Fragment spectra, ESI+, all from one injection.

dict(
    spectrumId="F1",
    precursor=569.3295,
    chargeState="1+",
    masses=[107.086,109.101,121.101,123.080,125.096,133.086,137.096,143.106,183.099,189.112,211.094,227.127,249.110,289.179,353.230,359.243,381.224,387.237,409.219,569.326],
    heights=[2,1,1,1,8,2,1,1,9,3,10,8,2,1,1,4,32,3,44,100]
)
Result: Fragments with one fitting formula: 125.096 C8H13O+. No confident formula. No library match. It comes off at 276 s.

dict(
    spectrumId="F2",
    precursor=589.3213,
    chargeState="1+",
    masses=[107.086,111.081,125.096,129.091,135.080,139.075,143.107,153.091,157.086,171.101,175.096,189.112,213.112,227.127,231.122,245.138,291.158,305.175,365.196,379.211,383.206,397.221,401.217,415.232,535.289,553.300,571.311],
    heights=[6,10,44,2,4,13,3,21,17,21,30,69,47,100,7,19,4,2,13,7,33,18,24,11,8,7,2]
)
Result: Fragments with one fitting formula: 171.101 C9H15O3+, 157.086 C8H13O3+, 125.096 C8H13O+, 111.081 C7H11O+, 107.086 C8H11+. No confident formula. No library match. It comes off at 277 s.

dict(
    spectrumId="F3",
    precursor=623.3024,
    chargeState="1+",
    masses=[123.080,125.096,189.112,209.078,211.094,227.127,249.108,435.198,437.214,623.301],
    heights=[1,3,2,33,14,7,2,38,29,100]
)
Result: Fragments with one fitting formula: 125.096 C8H13O+. No confident formula. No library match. It comes off at 280 s.

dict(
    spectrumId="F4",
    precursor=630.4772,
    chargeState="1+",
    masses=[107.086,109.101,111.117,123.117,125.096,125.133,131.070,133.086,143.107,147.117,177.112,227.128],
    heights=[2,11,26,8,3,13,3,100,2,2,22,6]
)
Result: Fragments with one fitting formula: 133.086 C6H13O3+, 125.133 C9H17+, 123.117 C9H15+, 111.117 C8H15+, 109.101 C8H13+. Possible markers: 133.086 (polyethylene glycol unit). No confident formula. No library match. It comes off at 277 s.

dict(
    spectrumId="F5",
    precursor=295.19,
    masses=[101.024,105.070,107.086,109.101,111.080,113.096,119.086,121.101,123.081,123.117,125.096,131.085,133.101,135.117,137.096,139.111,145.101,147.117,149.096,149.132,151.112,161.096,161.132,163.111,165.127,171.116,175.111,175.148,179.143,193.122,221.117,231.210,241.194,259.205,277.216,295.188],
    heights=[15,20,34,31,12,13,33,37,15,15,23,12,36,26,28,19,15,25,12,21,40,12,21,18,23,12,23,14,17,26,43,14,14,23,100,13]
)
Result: Fragments with one fitting formula: 165.127 C11H17O+, 163.111 C11H15O+, 161.132 C12H17+, 151.112 C10H15O+, 149.132 C11H17+, 149.096 C10H13O+, 147.117 C11H15+, 145.101 C11H13+, 139.111 C9H15O+, 137.096 C9H13O+, 135.117 C10H15+, 133.101 C10H13+, 131.085 C10H11+, 125.096 C8H13O+, 123.117 C9H15+, 123.081 C8H11O+, 119.086 C9H11+, 113.096 C7H13O+, 111.080 C7H11O+, 109.101 C8H13+, 107.086 C8H11+, 105.070 C8H9+, 101.024 C4H5O3+. No confident formula. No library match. It comes off at 279 s.

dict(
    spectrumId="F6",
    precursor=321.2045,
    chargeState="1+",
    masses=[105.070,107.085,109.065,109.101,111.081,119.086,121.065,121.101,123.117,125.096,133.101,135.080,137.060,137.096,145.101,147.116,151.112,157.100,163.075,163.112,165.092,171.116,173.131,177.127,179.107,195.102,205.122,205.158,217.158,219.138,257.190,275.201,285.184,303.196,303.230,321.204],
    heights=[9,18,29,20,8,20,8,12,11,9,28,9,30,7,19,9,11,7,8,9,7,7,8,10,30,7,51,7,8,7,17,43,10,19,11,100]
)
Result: Fragments with one fitting formula: 171.116 C13H15+, 163.112 C11H15O+, 151.112 C10H15O+, 147.116 C11H15+, 145.101 C11H13+, 137.096 C9H13O+, 137.060 C8H9O2+, 135.080 C9H11O+, 133.101 C10H13+, 125.096 C8H13O+, 123.117 C9H15+, 121.065 C8H9O+, 119.086 C9H11+, 111.081 C7H11O+, 109.101 C8H13+, 109.065 C7H9O+, 107.085 C8H11+, 105.070 C8H9+. No confident formula. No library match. It comes off at 277 s.

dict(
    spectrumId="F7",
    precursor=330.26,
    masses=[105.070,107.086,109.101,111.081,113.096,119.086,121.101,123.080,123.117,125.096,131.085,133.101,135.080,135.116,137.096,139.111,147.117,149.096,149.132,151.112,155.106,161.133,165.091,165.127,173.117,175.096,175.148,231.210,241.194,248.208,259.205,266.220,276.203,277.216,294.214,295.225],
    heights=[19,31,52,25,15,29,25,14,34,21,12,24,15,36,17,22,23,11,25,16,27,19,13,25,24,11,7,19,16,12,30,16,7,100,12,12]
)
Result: Fragments with one fitting formula: 125.096 C8H13O+, 123.117 C9H15+, 123.080 C8H11O+, 119.086 C9H11+, 113.096 C7H13O+, 111.081 C7H11O+, 109.101 C8H13+, 107.086 C8H11+, 105.070 C8H9+. No confident formula. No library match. It comes off at 279 s.

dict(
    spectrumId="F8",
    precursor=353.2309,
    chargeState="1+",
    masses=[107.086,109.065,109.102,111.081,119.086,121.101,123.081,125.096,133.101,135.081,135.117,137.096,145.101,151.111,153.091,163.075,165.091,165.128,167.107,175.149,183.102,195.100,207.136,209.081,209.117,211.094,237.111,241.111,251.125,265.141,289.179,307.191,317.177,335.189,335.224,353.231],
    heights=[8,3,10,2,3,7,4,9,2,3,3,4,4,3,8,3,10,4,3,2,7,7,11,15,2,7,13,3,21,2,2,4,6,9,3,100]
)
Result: Fragments with one fitting formula: 167.107 C10H15O2+, 165.128 C11H17O+, 165.091 C10H13O2+, 153.091 C9H13O2+, 145.101 C11H13+, 137.096 C9H13O+, 135.117 C10H15+, 133.101 C10H13+, 125.096 C8H13O+, 123.081 C8H11O+, 119.086 C9H11+, 111.081 C7H11O+, 109.102 C8H13+. No confident formula. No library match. It comes off at 278 s.

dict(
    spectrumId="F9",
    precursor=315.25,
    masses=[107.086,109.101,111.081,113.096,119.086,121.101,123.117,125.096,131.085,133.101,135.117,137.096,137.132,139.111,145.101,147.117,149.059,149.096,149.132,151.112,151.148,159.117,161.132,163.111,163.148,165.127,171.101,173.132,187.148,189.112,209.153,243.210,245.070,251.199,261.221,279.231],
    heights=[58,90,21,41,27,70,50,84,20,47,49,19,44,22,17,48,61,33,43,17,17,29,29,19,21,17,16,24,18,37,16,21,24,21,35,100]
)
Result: Fragments with one fitting formula: 113.096 C7H13O+, 111.081 C7H11O+, 109.101 C8H13+, 107.086 C8H11+. No confident formula. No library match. It comes off at 277 s.

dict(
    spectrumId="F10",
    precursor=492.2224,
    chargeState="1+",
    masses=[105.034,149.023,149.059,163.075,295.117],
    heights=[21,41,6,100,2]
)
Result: No confident formula. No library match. It comes off at 279 s.

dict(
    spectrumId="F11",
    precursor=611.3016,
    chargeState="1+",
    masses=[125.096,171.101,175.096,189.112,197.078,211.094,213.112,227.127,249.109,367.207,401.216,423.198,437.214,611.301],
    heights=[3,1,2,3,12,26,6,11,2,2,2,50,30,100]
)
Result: Fragments with one fitting formula: 125.096 C8H13O+. No confident formula. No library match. It comes off at 276 s.

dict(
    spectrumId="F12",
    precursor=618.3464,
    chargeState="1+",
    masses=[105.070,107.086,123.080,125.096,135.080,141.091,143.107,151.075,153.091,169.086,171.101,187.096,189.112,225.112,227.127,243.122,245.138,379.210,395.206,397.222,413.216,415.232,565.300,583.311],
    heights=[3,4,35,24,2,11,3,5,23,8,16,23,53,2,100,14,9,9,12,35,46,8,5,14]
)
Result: Fragments with one fitting formula: 171.101 C9H15O3+, 169.086 C9H13O3+, 141.091 C8H13O2+, 125.096 C8H13O+, 123.080 C8H11O+. No confident formula. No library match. It comes off at 280 s.

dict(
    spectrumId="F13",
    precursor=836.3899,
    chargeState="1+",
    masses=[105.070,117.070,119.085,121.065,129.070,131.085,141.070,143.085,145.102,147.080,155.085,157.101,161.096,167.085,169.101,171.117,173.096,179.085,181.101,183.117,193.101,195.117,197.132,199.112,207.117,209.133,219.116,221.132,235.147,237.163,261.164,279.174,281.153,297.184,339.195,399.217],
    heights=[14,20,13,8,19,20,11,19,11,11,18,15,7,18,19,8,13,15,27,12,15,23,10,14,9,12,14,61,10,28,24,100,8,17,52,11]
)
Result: Fragments with one fitting formula: 171.117 C13H15+, 169.101 C13H13+, 157.101 C12H13+, 155.085 C12H11+, 145.102 C11H13+, 143.085 C11H11+, 141.070 C11H9+, 131.085 C10H11+, 129.070 C10H9+, 121.065 C8H9O+, 119.085 C9H11+, 117.070 C9H9+, 105.070 C8H9+. No confident formula. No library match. It comes off at 278 s.

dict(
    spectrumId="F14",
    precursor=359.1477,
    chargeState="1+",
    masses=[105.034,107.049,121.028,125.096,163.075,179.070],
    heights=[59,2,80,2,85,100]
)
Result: No confident formula. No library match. It comes off at 281 s.

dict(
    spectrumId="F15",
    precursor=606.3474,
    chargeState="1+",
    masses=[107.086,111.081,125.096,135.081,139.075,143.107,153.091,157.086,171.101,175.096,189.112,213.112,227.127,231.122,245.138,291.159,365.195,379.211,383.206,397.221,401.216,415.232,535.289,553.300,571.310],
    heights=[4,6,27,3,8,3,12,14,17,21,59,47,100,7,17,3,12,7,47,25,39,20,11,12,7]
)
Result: Fragments with one fitting formula: 171.101 C9H15O3+, 157.086 C8H13O3+, 125.096 C8H13O+, 111.081 C7H11O+. No confident formula. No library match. It comes off at 277 s.

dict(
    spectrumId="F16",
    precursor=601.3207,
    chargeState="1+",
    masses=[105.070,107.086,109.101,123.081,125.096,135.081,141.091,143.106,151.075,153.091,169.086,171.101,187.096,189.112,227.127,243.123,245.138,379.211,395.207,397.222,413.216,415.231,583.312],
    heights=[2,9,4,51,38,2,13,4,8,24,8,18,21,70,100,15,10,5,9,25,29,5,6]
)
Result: Fragments with one fitting formula: 171.101 C9H15O3+, 141.091 C8H13O2+, 125.096 C8H13O+, 123.081 C8H11O+, 107.086 C8H11+. No confident formula. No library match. It comes off at 280 s.

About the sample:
Organisms in the study include: Homo sapiens, Felis catus
Acquired on: qExactive
Study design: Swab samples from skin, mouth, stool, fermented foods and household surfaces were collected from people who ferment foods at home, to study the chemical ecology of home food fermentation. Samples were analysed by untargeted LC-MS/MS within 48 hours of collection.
Extract: 70% methanol swab extract
Method: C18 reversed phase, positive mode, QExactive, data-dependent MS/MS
Project: Fermentation Festival Samples GNPS
Keywords: Fermentation
Accession: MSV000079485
